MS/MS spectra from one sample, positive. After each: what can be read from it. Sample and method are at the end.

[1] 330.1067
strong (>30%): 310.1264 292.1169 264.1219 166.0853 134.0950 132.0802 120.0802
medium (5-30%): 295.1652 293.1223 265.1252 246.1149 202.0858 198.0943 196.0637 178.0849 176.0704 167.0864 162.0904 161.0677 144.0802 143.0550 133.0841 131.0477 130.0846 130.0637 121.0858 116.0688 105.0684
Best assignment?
Small ions: 144.0802 C10H10N+, 134.0950 C9H12N+, 132.0802 C9H10N+, 130.0637 C9H8N+, 120.0802 C8H10N+. No formula scored well. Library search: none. Observed at 0.4 min.

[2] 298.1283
strong (>30%): 262.1078 234.1120 [C13H16NO3+ loss of CH2O2 + H2O] 132.0791 [C9H10N+] 120.0787
medium (5-30%): 280.1158 [C14H18NO5+ loss of H2O] 235.1130 216.1032 198.0925 174.0915 170.0949 [C12H12N+] 162.0873 157.0842 156.0810 144.0800 [C10H10N+] 134.0974 131.0568 130.0655 121.0833 107.0501 105.0685 [C8H9+] 103.0546 [C8H7+] 91.0542 [C7H7+] 87.0309 85.0280 [C4H5O2+]
weak (<5%): 263.1105 172.0791 166.0951 79.0526
Identity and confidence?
Best ion formula, uncertain: C14H20NO6+. Another ion of the same compound would help confirm this. Estimated probability 0.63. Observed at 0.5 min.

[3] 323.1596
strong (>30%): 164.0697 [C9H10NO2+] 136.0754 [C8H10NO+]
medium (5-30%): 182.0805 [C9H12NO3+] 165.0719 137.0787 124.0749 [C7H10NO+]
weak (<5%): 288.1283 120.0789 96.0790
What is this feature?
Best ion formula, uncertain: C16H23N2O5+. Estimated probability 0.51. Observed at 3.1 min.

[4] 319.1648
strong (>30%): 194.0813 166.0858 [C9H12NO2+] 148.0749 [C9H10NO+]
medium (5-30%): 259.1458 176.0699 [C10H10NO2+] 167.0899 149.0808 135.0659 134.0597 [C8H8NO+] 132.0800 [C9H10N+] 124.0753 [C7H10NO+] 106.0647 [C7H8N+]
weak (<5%): 301.1550 283.1394 273.1600 231.1550 195.0830 178.0808 177.0768 136.0737 126.0912 120.0783 107.0704 94.0637
Which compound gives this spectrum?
Ion C17H23N2O4+, likely [M+H]+ of C17H22N2O4; structure open. Estimated probability 0.88. Observed at 3.8 min.

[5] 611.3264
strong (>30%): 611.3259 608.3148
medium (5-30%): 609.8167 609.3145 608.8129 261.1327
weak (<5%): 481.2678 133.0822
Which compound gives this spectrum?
Best ion formula, uncertain: C33H45N4O7+. The selected precursor is its M+2 isotope peak. Observed at 3.8 min.

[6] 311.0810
strong (>30%): 156.0760 [C6H10N3O2+] 156.0106 [C6H6NO2S+] 108.0437 [C6H6NO+]
medium (5-30%): 311.0807 [C12H15N4O4S+ (precursor)] 245.1024 [C12H13N4O2+ loss of H2O2S] 218.0224 [C6H8N3O4S+ loss of C6H7N] 173.0577 155.0677 154.0604 [C6H8N3O2+] 92.0489 [C6H6N+]
weak (<5%): 246.1069 230.0784 158.0073 157.0788 157.0484 157.0139 141.0527 140.0440 127.0488 124.0491 110.0579 109.0473 93.0555
What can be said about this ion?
Likely Sulfadimethoxine, COc1cc(NS(=O)(=O)c2ccc(N)cc2)nc(OC)n1 (C12H14N4O4S, [M+H]+). Likely class: Benzene and substituted derivatives. Estimated probability 0.79. Observed at 3.8 min.
Chance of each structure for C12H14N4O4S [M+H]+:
- Sulfadimethoxine, COc1cc(NS(=O)(=O)c2ccc(N)cc2)nc(OC)n1 (0.79)
- sulphamoprine, COc1cc(OC)nc(NS(=O)(=O)c2ccc(N)cc2)n1 (0.09)
- Sulfadoxine, COc1ncnc(NS(=O)(=O)c2ccc(N)cc2)c1OC (0.05)
- other (0.07)

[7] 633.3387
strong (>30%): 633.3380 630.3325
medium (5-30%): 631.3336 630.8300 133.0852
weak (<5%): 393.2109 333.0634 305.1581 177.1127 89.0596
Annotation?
Small ions: 133.0852 C6H13O3+, 89.0596 C4H9O2+. No formula scored well. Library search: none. Observed at 3.8 min.

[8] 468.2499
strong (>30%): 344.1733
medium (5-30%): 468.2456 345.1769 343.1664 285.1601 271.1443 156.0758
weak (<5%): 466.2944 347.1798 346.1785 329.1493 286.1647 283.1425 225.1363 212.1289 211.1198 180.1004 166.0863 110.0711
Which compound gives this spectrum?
The ion is C26H34N3O5+. May be an in-source fragment. Observed at 3.9 min.

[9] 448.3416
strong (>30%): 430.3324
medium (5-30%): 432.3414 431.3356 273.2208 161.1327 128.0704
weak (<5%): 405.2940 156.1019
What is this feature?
The ion is C27H46NO4+. This scan alone may not settle the call. Observed at 4.2 min.

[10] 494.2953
strong (>30%): 415.3377 414.3348 [C27H44NO2+ loss of SO3] 396.3244 [C27H42NO+ loss of H2O4S]
medium (5-30%): 494.3004 398.3380 [C27H44NO+ loss of O4S] 397.3309 [C27H43NO+•]
What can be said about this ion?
Ion C27H44NO5S+, likely [M+H]+ of C27H43NO5S; structure open. Estimated probability 0.81. Observed at 4.2 min.

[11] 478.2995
strong (>30%): 398.3404 [C27H44NO+ loss of SO3] 381.3340 380.3304 [C27H42N+ loss of H2O4S]
medium (5-30%): 478.2951 [C27H44NO4S+ (precursor)] 399.3461 382.3401
Which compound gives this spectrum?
Best ion formula, uncertain: C27H44NO4S+. Likely class: Steroids and steroid derivatives. Estimated probability 0.63. Observed at 4.4 min.

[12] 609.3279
strong (>30%): 303.1700 [C17H23N2O3+] 180.1004 [C10H14NO2+]
medium (5-30%): 484.2452 [C31H34NO4+] 358.1804 357.1816 304.1745 301.1581 [C22H21O+] 287.1390 181.1065 124.0741 [C7H10NO+]
weak (<5%): 317.1534 [C22H21O2+] 301.1308 [C20H17N2O+] 182.0831 164.0688 [C9H10NO2+]
What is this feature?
Ion C33H45N4O7+, likely [M+H]+ of C33H44N4O7; structure open. Likely class: Tetrapyrroles and derivatives. Estimated probability 0.87. Observed at 4.4 min.
Chance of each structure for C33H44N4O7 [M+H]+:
- CCC1=C(C)C(Cc2[nH]c(Cc3[nH]c(CC4NC(=O)C(C)=C4CCO)c(C)c3CCC(=O)O)c(CCC(=O)O)c2C)NC1=O (0.30)
- CC=C1C(=O)NC(Cc2[nH]c(Cc3[nH]c(=CC4NC(=O)C(C)C4CC)c(=CO)c3CCC(=O)O)c(CCC(=O)O)c2C)C1C (0.04)
- CCC1C(=O)NC(Cc2[nH]c(Cc3[nH]c(C=C4NC(=O)C(C)C4CC)c(C)c3CCC(=O)O)c(CCC(=O)O)c2C)C1=CO (0.04)
- other (0.62)

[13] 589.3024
strong (>30%): 466.2324 465.2252 [C28H33O6+] 464.2180 [C31H30NO3+]
medium (5-30%): 589.3026 [C33H41N4O6+ (precursor)] 467.2361 447.2165 422.2404 421.2370 406.2110 [C24H28N3O3+] 405.2073 392.1967 349.2118 348.2084 346.1926 333.1854 301.1566 [C22H21O+] 299.1385 [C17H19N2O3+]
weak (<5%): 572.2848 571.2881 558.0167 450.2054 448.2239 407.2192 393.1978 362.2256 347.1906 343.1644 302.1573
Annotation?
Ion C33H41N4O6+, likely [M+H]+ of C33H40N4O6; structure open. Likely class: Tetrapyrroles and derivatives. Estimated probability 0.87. Observed at 4.6 min.
Chance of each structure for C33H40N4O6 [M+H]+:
- CC=C1C(=CC2=NC(=Cc3[nH]c(CC4NC(=O)C(CC)=C4C)c(C)c3CCC(=O)O)C(CCC(=O)O)=C2C)NC(=O)C1C (in silico) (0.13)
- other (0.87)

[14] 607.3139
strong (>30%): 291.1700 [C16H23N2O3+] 166.0861 [C9H12NO2+] 148.0748 [C9H10NO+]
medium (5-30%): 482.2263 [C26H32N3O6+] 480.2120 357.1424 [C19H21N2O5+] 292.1735 273.1592 [C16H21N2O2+] 180.1004 [C10H14NO2+] 167.0892
weak (<5%): 607.3065 [C33H43N4O7+ (precursor)] 483.2317 481.2155 464.2181 452.2206 [C30H30NO3+] 411.1962 359.1639 305.1442 303.1679 [C17H23N2O3+] 301.1528 299.1436 293.1801 274.1613 231.1478 168.1011 149.0796 106.0643
Best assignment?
Ion C33H43N4O7+, likely [M+H]+ of C33H42N4O7; structure open. Likely class: Tetrapyrroles and derivatives. Estimated probability 0.72. Observed at 4.7 min.

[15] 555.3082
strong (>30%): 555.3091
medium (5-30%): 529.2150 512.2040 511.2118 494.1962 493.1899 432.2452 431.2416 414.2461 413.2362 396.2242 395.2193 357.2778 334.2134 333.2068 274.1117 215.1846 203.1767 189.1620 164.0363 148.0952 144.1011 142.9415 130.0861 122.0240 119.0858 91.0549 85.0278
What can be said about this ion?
Small ions: 148.0952 C6H14NO3+, 144.1011 C7H14NO2+, 130.0861 C6H12NO2+, 85.0278 C4H5O2+. No formula scored well. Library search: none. Observed at 5.2 min.

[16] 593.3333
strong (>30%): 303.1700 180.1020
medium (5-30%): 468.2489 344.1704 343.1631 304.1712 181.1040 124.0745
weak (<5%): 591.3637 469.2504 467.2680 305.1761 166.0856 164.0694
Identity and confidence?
The ion is C33H45N4O6+. Observed at 5.3 min.

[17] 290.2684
strong (>30%): 242.2472 [C15H32NO+ loss of CH4O2]
medium (5-30%): 290.2690 [C16H36NO3+ (precursor)] 272.2568 [C16H34NO2+ loss of H2O] 243.2502 118.0858 [C5H12NO2+] 88.0746 [C4H10NO+]
Annotation?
Ion C16H36NO3+, likely [M+H]+ of C16H35NO3; structure open. Likely class: Organonitrogen compounds. Estimated probability 0.81. Observed at 5.4 min.
Chance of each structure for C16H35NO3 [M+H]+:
- N,N-bis(2-hydroxyethyl)dodecan-1-amine oxide, CCCCCCCCCCCC[N+]([O-])(CCO)CCO (0.46)
- other (0.54)

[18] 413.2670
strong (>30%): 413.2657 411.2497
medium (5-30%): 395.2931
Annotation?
The ion is C24H38NaO4+. This scan alone may not settle the call. Observed at 5.7 min.

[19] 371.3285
strong (>30%): 268.2630 [C17H34NO+]
medium (5-30%): 297.4877 288.4784 276.4856 269.2679 58.9616
weak (<5%): 308.4908 279.4795 267.4780
Which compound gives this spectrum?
Best ion formula, uncertain: C21H43N2O3+. This scan alone may not settle the call. Estimated probability 0.89. Observed at 5.8 min.

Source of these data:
Species: Homo sapiens
Instrument: impact
Clinical group: Crohn's disease
Material: feces
Treatment: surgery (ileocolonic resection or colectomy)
Data set: SEED Grants - IBD Fecal
Accession: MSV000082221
